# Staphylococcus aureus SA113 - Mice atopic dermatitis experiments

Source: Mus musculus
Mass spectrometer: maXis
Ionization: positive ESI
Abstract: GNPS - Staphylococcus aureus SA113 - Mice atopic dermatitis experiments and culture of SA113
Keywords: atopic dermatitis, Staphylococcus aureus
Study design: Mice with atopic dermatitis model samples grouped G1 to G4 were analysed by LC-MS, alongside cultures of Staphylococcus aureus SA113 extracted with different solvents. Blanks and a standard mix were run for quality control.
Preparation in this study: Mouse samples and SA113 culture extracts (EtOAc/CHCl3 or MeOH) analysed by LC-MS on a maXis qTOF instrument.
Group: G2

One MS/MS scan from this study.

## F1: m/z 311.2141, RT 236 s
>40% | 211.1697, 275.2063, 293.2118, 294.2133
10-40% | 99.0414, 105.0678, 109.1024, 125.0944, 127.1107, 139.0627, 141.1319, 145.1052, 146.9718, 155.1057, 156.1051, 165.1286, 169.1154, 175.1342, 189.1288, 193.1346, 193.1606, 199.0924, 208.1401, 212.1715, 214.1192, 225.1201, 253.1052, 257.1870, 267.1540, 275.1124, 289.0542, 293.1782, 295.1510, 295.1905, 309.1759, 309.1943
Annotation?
Losses from the precursor: 3 H2O to 257.1870. Fragments with one fitting formula: 109.1024 C8H13+. No confident formula. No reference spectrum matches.
